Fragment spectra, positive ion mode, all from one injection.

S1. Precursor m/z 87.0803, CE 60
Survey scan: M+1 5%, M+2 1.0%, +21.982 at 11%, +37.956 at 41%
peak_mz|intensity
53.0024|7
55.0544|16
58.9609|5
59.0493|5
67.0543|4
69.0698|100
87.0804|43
Ion C5H11O+, likely [M+H]+ of C5H10O; structure open. A better scan would help confirm this. Retention time: 483 s.
Structure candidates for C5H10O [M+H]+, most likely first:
- Cyclopentanol, OC1CCCC1, p=0.23
- 2-Methyltetrahydrofuran, CC1CCCO1, p=0.05
- Isoprenol, C=C(C)CCO, p=0.04
- Tetrahydropyran, C1CCOCC1, p=0.03
- something else, p=0.65
Peak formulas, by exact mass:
- 87.0804 C5H11O+ precursor
- 69.0698 C5H9+ (H2O lost)
- 59.0493 C3H7O+ (C2H4 lost)
- 55.0544 C4H7+ (CH4O lost)

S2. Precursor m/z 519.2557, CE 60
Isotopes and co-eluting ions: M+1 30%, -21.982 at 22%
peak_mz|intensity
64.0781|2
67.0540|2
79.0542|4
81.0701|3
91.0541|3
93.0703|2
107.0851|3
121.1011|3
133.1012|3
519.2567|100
Ion formula probably C26H40NaO9+. Another ion of the same compound would help confirm this. Retention time: 483 s.
Peak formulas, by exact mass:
- 519.2567 C26H40NaO9+ precursor
- 133.1012 C10H13+
- 121.1011 C9H13+
- 107.0851 C8H11+
- 93.0703 C7H9+
- 91.0541 C7H7+
- 81.0701 C6H9+
- 79.0542 C6H7+
- 67.0540 C5H7+

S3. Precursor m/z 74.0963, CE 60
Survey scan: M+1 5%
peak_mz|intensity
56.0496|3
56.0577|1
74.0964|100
Ion formula C4H12N+; adduct and structure open. A better scan would help confirm this. Retention time: 483 s.

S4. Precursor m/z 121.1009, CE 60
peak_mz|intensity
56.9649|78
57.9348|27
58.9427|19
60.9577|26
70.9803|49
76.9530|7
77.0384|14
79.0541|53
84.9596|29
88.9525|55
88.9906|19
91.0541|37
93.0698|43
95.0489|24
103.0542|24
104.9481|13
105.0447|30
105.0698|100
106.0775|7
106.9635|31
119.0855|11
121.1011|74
Ion formula C9H13+; adduct and structure open. Much of the strong signal is not assigned to this ion. The spectrum may be mixed. Retention time: 483 s.

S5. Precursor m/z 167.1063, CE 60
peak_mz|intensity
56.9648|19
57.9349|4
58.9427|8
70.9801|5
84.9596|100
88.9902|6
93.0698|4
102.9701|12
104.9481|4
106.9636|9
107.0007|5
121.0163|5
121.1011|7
Ion C10H15O2+, likely [M+H]+ of C10H14O2; structure open. Much of the strong signal is not assigned to this ion. The spectrum may be mixed. Retention time: 484 s.

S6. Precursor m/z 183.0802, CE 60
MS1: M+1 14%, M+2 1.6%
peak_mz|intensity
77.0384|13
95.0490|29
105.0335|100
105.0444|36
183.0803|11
[M+H]+ of C13H10O, probably Benzophenone, O=C(c1ccccc1)c1ccccc1. Class: Benzene and substituted derivatives. Retention time: 485 s.
Structure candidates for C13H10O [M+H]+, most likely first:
- Benzophenone, O=C(c1ccccc1)c1ccccc1, p=0.72
- C=C1C=CC=C1C(=O)c1ccccc1 (in silico), p=0.03
- something else, p=0.25
Peak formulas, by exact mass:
- 183.0803 C13H11O+ precursor
- 105.0335 C7H5O+ benzoyl
- 95.0490 C6H7O+ (C7H4 lost)
- 77.0384 C6H5+ phenyl

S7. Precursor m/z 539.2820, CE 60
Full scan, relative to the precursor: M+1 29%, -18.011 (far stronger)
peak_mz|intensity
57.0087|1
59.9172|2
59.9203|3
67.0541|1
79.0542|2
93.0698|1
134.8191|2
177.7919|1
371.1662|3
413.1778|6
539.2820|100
Ion formula probably C26H44NaO10+. A better scan would help confirm this. Retention time: 485 s.

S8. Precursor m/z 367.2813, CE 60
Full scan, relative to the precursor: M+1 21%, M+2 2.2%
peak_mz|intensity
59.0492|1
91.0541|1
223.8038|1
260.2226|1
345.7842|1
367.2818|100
Ion formula probably C20H40NaO4+. Another ion of the same compound would help confirm this. Retention time: 486 s.

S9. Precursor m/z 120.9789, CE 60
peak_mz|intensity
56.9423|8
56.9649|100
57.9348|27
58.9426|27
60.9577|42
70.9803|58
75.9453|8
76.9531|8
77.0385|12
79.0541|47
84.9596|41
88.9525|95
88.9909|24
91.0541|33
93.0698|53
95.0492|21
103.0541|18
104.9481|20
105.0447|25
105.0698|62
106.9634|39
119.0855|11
Likely inorganic or metal-containing ion. A better scan would help confirm this. The spectrum may be mixed. Retention time: 487 s.

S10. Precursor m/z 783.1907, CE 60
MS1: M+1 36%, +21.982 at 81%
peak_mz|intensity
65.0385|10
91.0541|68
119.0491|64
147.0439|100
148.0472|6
By mass alone: 91.0541 C7H7+, 65.0385 C5H5+. No confident formula. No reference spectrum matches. Retention time: 487 s.

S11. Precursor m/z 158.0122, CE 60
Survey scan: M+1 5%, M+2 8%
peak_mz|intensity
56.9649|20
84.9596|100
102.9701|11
Reads as calcium adduct ion (CaC4H8NO3+). Retention time: 487 s.

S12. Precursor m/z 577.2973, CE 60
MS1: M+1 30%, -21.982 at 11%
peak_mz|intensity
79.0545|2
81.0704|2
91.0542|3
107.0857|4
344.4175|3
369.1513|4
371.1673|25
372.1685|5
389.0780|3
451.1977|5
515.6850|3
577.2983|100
By mass alone: 107.0857 C8H11+, 91.0542 C7H7+, 79.0545 C6H7+. No confident formula. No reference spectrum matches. Retention time: 489 s.

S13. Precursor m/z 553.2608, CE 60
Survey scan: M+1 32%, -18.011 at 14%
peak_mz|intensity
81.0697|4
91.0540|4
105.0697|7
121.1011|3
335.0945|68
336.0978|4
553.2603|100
Ion formula probably C26H42NaO11+. Retention time: 489 s.
Peak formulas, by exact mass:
- 553.2603 C26H42NaO11+ precursor
- 335.0945 C11H20NaO10+
- 121.1011 C9H13+
- 105.0697 C8H9+
- 91.0540 C7H7+
- 81.0697 C6H9+

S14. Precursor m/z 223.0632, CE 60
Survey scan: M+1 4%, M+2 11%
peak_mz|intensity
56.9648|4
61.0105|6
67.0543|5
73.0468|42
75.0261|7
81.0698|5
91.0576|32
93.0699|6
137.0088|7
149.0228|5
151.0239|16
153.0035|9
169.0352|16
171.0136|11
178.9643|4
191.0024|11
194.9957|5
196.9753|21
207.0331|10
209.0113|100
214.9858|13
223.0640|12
By mass alone: 93.0699 C7H9+, 81.0698 C6H9+, 67.0543 C5H7+. No confident formula. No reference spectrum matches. Retention time: 490 s.

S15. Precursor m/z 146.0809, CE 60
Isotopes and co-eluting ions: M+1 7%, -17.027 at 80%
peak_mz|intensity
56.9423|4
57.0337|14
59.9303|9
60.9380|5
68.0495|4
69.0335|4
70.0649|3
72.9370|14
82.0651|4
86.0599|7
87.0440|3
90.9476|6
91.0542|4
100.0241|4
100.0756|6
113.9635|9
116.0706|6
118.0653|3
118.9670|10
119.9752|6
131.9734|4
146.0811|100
Ion formula probably C6H12NO3+. Retention time: 491 s.

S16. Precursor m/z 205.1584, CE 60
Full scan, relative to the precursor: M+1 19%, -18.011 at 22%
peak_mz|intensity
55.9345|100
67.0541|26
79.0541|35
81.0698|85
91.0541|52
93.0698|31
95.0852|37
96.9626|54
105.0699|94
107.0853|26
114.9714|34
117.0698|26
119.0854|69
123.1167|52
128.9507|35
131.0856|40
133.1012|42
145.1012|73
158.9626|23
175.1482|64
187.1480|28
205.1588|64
Ion formula C14H21O+; adduct and structure open. Retention time: 494 s.
Peak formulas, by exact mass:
- 205.1588 C14H21O+ precursor
- 187.1480 C14H19+ (H2O lost)
- 175.1482 C13H19+ (CH2O lost)
- 145.1012 C11H13+ (C3H8O lost)
- 133.1012 C10H13+ (C4H8O lost)
- 131.0856 C10H11+ (C4H10O lost)
- 123.1167 C9H15+ (C5H6O lost)
- 119.0854 C9H11+ (C5H10O lost)
- 117.0698 C9H9+ (C5H12O lost)
- 107.0853 C8H11+ (C6H10O lost)
- 105.0699 C8H9+
- 95.0852 C7H11+
- 93.0698 C7H9+
- 91.0541 C7H7+
- 81.0698 C6H9+
- 79.0541 C6H7+
- 67.0541 C5H7+

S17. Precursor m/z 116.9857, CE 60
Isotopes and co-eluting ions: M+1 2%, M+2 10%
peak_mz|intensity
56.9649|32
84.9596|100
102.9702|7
Likely inorganic or metal-containing ion. Retention time: 495 s.

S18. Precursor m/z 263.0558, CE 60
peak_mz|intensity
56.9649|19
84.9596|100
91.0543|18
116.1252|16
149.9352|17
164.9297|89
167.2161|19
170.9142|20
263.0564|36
Likely inorganic or metal-containing ion. Retention time: 496 s.

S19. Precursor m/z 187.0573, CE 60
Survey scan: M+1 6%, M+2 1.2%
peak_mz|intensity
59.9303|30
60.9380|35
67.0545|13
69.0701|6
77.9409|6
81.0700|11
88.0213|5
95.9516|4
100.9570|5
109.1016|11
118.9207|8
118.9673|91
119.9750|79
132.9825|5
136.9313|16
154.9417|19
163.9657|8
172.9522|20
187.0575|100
Likely inorganic or metal-containing ion. Retention time: 498 s.

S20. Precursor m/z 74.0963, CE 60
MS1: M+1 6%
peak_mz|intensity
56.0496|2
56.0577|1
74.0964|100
Ion formula C4H12N+; adduct and structure open. A better scan would help confirm this. Retention time: 501 s.

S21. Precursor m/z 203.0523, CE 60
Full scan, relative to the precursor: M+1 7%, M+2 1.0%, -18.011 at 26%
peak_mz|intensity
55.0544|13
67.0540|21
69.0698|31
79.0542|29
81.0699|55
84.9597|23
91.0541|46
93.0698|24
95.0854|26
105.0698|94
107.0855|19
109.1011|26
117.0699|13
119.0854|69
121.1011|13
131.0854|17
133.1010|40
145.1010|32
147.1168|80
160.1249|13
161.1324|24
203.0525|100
Likely inorganic or metal-containing ion. A better scan would help confirm this. Retention time: 501 s.

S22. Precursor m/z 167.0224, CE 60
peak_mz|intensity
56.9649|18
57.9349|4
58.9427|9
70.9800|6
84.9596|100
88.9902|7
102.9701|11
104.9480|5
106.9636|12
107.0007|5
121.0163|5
Likely inorganic or metal-containing ion. The spectrum may be mixed. Retention time: 502 s.

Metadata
Organism or sample type: Quercus ilex
Mass spectrometer: Thermo Q Exactive Orbitrap
Material: leaf
Treatment: control (watered, not inoculated)
Method: positive mode
Time: day 12
Sample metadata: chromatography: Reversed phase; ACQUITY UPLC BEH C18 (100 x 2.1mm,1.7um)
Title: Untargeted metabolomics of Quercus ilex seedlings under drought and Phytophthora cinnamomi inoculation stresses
